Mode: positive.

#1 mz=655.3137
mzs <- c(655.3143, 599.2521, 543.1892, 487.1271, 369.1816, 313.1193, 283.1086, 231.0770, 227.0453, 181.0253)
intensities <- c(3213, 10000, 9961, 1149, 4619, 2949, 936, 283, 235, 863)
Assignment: Losses from the precursor: C4H8 to 599.2521. Formula candidates: C40H44N2NaO5+ (score 0.21, explains 100%). Elutes at 735 s.

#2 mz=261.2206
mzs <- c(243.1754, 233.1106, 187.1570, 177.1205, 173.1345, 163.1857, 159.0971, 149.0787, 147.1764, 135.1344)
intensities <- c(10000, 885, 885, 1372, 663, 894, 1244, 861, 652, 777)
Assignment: Ion formula C18H29O+; adduct and structure open. A better scan would help confirm this. Much of the strong signal is not assigned to this ion. Elutes at 738 s.

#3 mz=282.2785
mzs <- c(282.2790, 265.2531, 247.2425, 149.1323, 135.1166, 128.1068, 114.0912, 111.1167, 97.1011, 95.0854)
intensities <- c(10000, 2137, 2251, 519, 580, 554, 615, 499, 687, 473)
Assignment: A weak lead: FA 18:1 amide, C18H35NO, [M+H]+. Elutes at 744 s.
Peaks:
- 282.2790: C18H36NO+ (precursor)
- 265.2531: C18H33O+ loss of NH3
- 247.2425: C18H31+ loss of H2O + NH3
- 149.1323: C11H17+
- 135.1166: C10H15+
- 128.1068: C7H14NO+
- 114.0912: C6H12NO+
- 111.1167: C8H15+
- 97.1011: C7H13+
- 95.0854: C7H11+

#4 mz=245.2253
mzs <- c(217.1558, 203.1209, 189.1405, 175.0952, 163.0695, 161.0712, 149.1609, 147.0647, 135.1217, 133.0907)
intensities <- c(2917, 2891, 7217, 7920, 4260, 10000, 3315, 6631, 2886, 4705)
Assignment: Ion formula C18H29+; adduct and structure open. A better scan would help confirm this. Much of the strong signal is not assigned to this ion. Elutes at 751 s.

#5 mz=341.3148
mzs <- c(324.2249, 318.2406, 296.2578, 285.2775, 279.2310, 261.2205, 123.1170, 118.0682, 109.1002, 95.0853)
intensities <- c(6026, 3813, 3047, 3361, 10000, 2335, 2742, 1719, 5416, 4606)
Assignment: Ion formula probably C20H41N2O2+. A better scan would help confirm this. Elutes at 753 s.

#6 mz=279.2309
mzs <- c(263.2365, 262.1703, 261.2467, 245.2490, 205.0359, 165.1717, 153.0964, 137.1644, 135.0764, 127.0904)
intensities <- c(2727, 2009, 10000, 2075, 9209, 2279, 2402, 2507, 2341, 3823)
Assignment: Ion formula C18H31O2+; adduct and structure open. A better scan would help confirm this. Much of the strong signal is not assigned to this ion. Elutes at 755 s.

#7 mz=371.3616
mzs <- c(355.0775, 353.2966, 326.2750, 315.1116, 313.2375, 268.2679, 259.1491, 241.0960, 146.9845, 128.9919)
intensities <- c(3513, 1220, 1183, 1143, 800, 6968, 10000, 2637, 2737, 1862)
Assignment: Ion formula probably C22H47N2O2+. A better scan would help confirm this. Much of the strong signal is not assigned to this ion. Elutes at 757 s.

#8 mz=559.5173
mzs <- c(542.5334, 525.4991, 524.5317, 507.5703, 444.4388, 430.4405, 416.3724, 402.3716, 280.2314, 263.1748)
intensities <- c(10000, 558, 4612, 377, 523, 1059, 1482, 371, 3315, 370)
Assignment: Ion formula probably C36H67N2O2+. A better scan would help confirm this. Much of the strong signal is not assigned to this ion. Elutes at 758 s.

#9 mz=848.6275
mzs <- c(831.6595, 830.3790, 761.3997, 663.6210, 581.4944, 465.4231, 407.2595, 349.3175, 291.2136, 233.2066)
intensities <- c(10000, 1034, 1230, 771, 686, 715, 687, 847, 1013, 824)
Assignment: Ion formula C42H90NO15+; adduct and structure open. A better scan would help confirm this. Much of the strong signal is not assigned to this ion. Elutes at 763 s.

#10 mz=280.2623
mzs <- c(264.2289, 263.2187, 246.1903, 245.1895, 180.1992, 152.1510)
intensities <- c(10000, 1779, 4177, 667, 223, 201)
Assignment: Ion formula C18H34NO+; adduct and structure open. A better scan would help confirm this. Much of the strong signal is not assigned to this ion. Elutes at 765 s.

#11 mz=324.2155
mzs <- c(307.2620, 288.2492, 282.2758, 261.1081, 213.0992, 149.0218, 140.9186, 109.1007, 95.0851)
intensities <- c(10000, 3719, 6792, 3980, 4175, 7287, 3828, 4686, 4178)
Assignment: Ion formula probably C18H30NO4+. A better scan would help confirm this. Elutes at 782 s.

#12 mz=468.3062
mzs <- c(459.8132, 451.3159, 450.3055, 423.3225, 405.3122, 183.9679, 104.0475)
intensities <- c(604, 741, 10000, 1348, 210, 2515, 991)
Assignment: Ion formula C22H47NO7P+; adduct and structure open. A better scan would help confirm this. Much of the strong signal is not assigned to this ion. Elutes at 786 s.

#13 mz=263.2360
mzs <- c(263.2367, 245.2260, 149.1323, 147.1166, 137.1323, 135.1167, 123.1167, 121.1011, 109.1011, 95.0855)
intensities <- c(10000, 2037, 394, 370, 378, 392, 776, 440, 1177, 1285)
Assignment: Ion formula C18H31O+; adduct and structure open. Class: Fatty Acyls. Elutes at 787 s.
Peaks:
- 263.2367: C18H31O+ (precursor)
- 245.2260: C18H29+ loss of H2O
- 149.1323: C11H17+
- 147.1166: C11H15+
- 137.1323: C10H17+
- 135.1167: C10H15+
- 123.1167: C9H15+
- 121.1011: C9H13+
- 109.1011: C8H13+
- 95.0855: C7H11+

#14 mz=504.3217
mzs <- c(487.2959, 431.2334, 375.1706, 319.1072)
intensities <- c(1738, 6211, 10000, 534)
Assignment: Ion formula probably C29H47NO4P+. Elutes at 793 s.
Peaks:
- 487.2959: C29H44O4P+ loss of NH3
- 431.2334: C25H36O4P+ loss of C4H11N
- 375.1706: C21H28O4P+
Candidates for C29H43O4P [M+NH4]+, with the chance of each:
- CC(C)(C)c1cc2c(c(C(C)(C)C)c1)OP(=O)(O)Oc1c(cc(C(C)(C)C)cc1C(C)(C)C)C2 0.47
- not listed 0.53

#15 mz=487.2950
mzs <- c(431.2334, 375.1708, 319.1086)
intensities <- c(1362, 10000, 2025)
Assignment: Tentatively CC(C)(C)c1cc2c(c(C(C)(C)C)c1)OP(=O)(O)Oc1c(cc(C(C)(C)C)cc1C(C)(C)C)C2 (C29H43O4P, [M+H]+). Elutes at 795 s.
Peaks:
- 431.2334: C25H36O4P+ loss of C4H8
- 375.1708: C21H28O4P+
- 319.1086: C17H20O4P+
Candidates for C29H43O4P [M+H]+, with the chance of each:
- CC(C)(C)c1cc2c(c(C(C)(C)C)c1)OP(=O)(O)Oc1c(cc(C(C)(C)C)cc1C(C)(C)C)C2 0.54
- CC(C)(C)c1ccc2c(C(C)(C)C)c1Cc1c(C(C)(C)C)ccc(c1C(C)(C)C)OP(=O)(O)O2 0.04
- COP1(=O)Oc2c(cc(C(C)(C)C)cc2C(C)(C)C)-c2cc(C(C)(C)C)cc(C(C)(C)C)c2O1 0.04
- CC(C)(C)c1cc2c(c(C(C)(C)C)c1)Cc1c(cc(C(C)(C)C)cc1C(C)(C)C)OP(=O)(O)O2 0.04
- not listed 0.34

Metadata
Organism: Mus musculus
Acquired on: LTQ Orbitrap Velos
This injection: time: 4 days; extract: MPLEx chloroform/methanol, lipid phase; material: brain cortex; treatment: West Nile virus E218A mutant; method: LC-MS/MS lipidomics, positive mode, C18 150 mm; strain: C57BL/6J
Project: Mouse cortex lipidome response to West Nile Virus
